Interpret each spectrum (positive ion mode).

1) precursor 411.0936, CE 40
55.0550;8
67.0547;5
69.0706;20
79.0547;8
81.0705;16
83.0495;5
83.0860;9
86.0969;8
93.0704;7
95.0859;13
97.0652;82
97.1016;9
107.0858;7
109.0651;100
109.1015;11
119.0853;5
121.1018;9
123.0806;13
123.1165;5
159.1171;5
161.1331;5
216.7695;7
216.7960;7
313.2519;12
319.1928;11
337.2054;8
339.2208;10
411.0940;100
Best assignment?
By mass alone: 161.1331 C12H17+, 123.0806 C8H11O+, 121.1018 C9H13+, 109.1015 C8H13+, 109.0651 C7H9O+, 107.0858 C8H11+, 97.1016 C7H13+, 97.0652 C6H9O+, 95.0859 C7H11+, 93.0704 C7H9+, 86.0969 C5H12N+, 83.0860 C6H11+, 83.0495 C5H7O+, 81.0705 C6H9+, 79.0547 C6H7+, 69.0706 C5H9+, 67.0547 C5H7+. Tentative formulas, best first: C18H19O11+ 0.17; C19H15N4O7+ 0.15. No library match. The spectrum may be mixed. Eluted at 7.1 min.

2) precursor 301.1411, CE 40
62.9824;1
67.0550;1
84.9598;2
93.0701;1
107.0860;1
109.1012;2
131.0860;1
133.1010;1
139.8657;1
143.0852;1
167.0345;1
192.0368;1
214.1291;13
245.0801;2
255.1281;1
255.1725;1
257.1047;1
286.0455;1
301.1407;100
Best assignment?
Tentative composition C16H22NaO4+. The spectrum may be mixed. Eluted at 7.1 min.

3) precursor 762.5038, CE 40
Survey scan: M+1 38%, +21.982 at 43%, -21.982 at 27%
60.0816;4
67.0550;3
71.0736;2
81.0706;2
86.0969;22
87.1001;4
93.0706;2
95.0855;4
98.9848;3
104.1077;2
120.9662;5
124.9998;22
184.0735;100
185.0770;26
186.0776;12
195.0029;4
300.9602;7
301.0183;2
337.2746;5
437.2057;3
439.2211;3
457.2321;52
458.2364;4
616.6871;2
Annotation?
Tentative composition C41H74NNaO8P+. (p = 0.57). Eluted at 7.1 min.
Peak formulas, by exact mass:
457.2321 C21H39NaO7P+
337.2746 C21H37O3+
195.0029 C3H9NaO6P+
86.0969 C5H12N+
60.0816 C3H10N+

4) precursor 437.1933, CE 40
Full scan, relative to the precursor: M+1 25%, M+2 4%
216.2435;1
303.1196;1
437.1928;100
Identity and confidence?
Tentative composition C24H30NaO6+. This scan alone may not settle the call. Eluted at 7.1 min.

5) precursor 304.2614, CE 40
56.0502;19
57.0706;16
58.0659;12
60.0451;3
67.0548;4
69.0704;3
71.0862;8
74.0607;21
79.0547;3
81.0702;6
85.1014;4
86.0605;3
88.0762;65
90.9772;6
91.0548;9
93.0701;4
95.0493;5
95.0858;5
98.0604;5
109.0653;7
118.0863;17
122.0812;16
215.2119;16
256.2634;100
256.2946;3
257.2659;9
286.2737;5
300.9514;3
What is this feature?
Tentative composition C18H35NNaO+. This ion alone may not settle the call. (p = 0.88) The spectrum may be mixed. Eluted at 7.0 min.
Peak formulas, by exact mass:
256.2634 C16H34NO+ (C2HNa lost)
109.0653 C7H9O+ (C11H26NNa lost)
98.0604 C5H8NO+
95.0858 C7H11+
95.0493 C6H7O+
93.0701 C7H9+
91.0548 C7H7+
88.0762 C4H10NO+
85.1014 C6H13+
81.0702 C6H9+
74.0607 C3H8NO+
71.0862 C5H11+
58.0659 C3H8N+
57.0706 C4H9+
56.0502 C3H6N+

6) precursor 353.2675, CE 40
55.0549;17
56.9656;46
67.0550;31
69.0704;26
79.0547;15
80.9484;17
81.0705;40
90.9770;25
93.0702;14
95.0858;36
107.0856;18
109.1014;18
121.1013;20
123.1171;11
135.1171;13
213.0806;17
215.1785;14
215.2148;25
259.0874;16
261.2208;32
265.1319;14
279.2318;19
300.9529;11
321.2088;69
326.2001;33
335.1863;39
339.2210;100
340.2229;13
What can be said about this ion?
By mass alone: 135.1171 C10H15+, 123.1171 C9H15+, 121.1013 C9H13+, 109.1014 C8H13+, 107.0856 C8H11+, 95.0858 C7H11+, 93.0702 C7H9+, 81.0705 C6H9+, 79.0547 C6H7+, 69.0704 C5H9+, 67.0550 C5H7+, 55.0549 C4H7+. Formula: undetermined. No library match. The spectrum may be mixed. Eluted at 7.0 min.

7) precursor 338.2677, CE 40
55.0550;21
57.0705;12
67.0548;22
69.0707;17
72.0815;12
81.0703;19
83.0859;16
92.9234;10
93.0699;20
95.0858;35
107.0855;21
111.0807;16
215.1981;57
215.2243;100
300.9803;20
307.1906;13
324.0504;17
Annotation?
Tentative composition C20H36NO3+. This scan alone may not settle the call. (p = 0.75) The spectrum may be mixed. Eluted at 7.1 min.
Peak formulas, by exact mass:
111.0807 C7H11O+
107.0855 C8H11+
95.0858 C7H11+
93.0699 C7H9+
83.0859 C6H11+
81.0703 C6H9+
72.0815 C4H10N+
69.0707 C5H9+
67.0548 C5H7+
57.0705 C4H9+
55.0550 C4H7+

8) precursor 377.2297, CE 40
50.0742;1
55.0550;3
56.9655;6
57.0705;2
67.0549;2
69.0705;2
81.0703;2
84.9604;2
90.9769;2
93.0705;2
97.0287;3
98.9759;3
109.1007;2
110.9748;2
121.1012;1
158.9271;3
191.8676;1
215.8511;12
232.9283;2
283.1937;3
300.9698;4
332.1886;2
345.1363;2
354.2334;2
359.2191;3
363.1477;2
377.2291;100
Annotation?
Tentative composition C20H34NaO5+. The spectrum may be mixed. Eluted at 7.1 min.

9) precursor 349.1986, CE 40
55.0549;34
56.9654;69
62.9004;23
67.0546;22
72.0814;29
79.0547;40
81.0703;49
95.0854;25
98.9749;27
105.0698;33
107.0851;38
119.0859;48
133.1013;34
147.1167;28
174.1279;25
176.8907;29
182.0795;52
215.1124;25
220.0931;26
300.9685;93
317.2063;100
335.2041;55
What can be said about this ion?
By mass alone: 174.1279 C12H16N+, 147.1167 C11H15+, 133.1013 C10H13+, 119.0859 C9H11+, 105.0698 C8H9+, 95.0854 C7H11+, 81.0703 C6H9+, 79.0547 C6H7+, 72.0814 C4H10N+, 67.0546 C5H7+, 55.0549 C4H7+. Formula: undetermined. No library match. The spectrum may be mixed. Eluted at 7.1 min.

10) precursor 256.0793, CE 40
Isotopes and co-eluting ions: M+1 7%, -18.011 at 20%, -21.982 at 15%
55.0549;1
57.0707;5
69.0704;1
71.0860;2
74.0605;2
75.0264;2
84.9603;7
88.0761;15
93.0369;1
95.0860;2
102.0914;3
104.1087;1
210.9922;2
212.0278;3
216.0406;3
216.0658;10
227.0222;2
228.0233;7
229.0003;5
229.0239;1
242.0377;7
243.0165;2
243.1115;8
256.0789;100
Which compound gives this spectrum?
By mass alone: 102.0914 C5H12NO+, 88.0761 C4H10NO+, 74.0605 C3H8NO+, 71.0860 C5H11+, 69.0704 C5H9+, 57.0707 C4H9+, 55.0549 C4H7+. Formula: undetermined. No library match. Eluted at 7.1 min.

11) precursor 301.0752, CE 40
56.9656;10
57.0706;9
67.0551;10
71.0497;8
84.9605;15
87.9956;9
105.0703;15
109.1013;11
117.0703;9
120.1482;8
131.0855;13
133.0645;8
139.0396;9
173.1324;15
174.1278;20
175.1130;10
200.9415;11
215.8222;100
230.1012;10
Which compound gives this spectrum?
By mass alone: 139.0396 C7H7O3+, 131.0855 C10H11+, 117.0703 C9H9+, 109.1013 C8H13+, 105.0703 C8H9+, 71.0497 C4H7O+, 57.0706 C4H9+. Formula: undetermined. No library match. The spectrum may be mixed. Eluted at 7.1 min.

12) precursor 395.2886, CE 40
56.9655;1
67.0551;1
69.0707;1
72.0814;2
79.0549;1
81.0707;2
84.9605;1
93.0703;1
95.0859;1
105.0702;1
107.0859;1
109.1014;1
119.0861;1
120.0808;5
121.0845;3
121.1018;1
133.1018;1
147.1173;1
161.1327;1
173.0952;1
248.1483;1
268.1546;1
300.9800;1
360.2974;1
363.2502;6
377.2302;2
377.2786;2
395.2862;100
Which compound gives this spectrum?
Precursor loses H2O to 377.2786. By mass alone: 161.1327 C12H17+, 147.1173 C11H15+, 133.1018 C10H13+, 121.1018 C9H13+, 120.0808 C8H10N+, 119.0861 C9H11+, 109.1014 C8H13+, 107.0859 C8H11+, 105.0702 C8H9+, 95.0859 C7H11+, 93.0703 C7H9+, 81.0707 C6H9+, 79.0549 C6H7+, 72.0814 C4H10N+, 69.0707 C5H9+, 67.0551 C5H7+. Commonly read as 120.0808 (phenylalanine immonium), though other structures fit. Formula: undetermined. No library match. The spectrum may be mixed. Eluted at 7.1 min.

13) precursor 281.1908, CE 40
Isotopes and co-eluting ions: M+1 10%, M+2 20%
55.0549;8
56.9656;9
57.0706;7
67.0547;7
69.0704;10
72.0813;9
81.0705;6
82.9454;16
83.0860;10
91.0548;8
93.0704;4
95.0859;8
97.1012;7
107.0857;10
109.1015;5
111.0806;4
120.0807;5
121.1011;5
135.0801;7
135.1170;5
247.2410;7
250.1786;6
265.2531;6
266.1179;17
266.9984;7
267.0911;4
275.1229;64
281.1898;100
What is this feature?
By mass alone: 135.1170 C10H15+, 121.1011 C9H13+, 111.0806 C7H11O+, 109.1015 C8H13+, 107.0857 C8H11+, 97.1012 C7H13+, 95.0859 C7H11+, 93.0704 C7H9+, 91.0548 C7H7+, 83.0860 C6H11+, 81.0705 C6H9+, 72.0813 C4H10N+, 69.0704 C5H9+, 67.0547 C5H7+, 57.0706 C4H9+, 55.0549 C4H7+. Formula: undetermined. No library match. Eluted at 7.1 min.

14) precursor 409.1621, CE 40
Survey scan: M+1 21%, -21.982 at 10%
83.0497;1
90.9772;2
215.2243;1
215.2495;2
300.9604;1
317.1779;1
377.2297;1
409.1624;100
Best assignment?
Tentative composition C22H26NaO6+. This scan alone may not settle the call. Eluted at 7.1 min.

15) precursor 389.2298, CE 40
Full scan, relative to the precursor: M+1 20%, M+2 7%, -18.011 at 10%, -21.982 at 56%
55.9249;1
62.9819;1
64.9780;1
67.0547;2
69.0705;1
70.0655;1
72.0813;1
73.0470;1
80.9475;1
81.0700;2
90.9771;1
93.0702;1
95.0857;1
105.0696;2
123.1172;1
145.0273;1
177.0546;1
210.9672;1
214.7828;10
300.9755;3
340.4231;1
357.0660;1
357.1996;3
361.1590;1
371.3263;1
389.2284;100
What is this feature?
By mass alone: 123.1172 C9H15+, 105.0696 C8H9+, 95.0857 C7H11+, 93.0702 C7H9+, 81.0700 C6H9+, 72.0813 C4H10N+, 70.0655 C4H8N+, 69.0705 C5H9+, 67.0547 C5H7+. Formula: undetermined. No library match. Eluted at 7.1 min.

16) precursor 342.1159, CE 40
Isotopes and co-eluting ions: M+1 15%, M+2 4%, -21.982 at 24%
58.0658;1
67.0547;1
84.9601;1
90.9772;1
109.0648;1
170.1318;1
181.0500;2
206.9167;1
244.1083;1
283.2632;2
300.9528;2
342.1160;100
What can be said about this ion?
By mass alone: 109.0648 C7H9O+, 67.0547 C5H7+, 58.0658 C3H8N+. Formula: undetermined. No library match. Eluted at 7.0 min.

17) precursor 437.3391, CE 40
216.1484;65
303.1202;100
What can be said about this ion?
Composition C28H46NaO2+; not identified further. This ion alone may not settle the call. The spectrum may be mixed. Eluted at 7.0 min.

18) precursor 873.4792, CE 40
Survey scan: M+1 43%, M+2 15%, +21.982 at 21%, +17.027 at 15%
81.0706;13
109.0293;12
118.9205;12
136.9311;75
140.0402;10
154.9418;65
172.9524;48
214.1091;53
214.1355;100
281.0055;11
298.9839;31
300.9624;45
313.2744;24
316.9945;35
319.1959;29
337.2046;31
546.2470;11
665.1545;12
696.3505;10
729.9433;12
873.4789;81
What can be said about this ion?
By mass alone: 109.0293 C6H5O2+, 81.0706 C6H9+. Formula: undetermined. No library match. Eluted at 7.1 min.

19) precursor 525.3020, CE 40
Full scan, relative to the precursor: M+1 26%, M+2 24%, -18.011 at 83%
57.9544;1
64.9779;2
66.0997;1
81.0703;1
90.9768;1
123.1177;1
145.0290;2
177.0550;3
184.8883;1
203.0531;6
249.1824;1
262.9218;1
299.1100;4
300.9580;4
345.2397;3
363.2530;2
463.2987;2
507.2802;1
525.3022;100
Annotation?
Precursor loses C6H12O6 to 345.2397. By mass alone: 123.1177 C9H15+, 81.0703 C6H9+. Formula: undetermined. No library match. Eluted at 7.1 min.

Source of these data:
Sample origin: Triticum aestivum
Instrument: Thermo Q Exactive HF-X Orbitrap
Method: positive polarity, C18
Material: grain
Strain: Zhoumai 22
Extract: 80% methanol
This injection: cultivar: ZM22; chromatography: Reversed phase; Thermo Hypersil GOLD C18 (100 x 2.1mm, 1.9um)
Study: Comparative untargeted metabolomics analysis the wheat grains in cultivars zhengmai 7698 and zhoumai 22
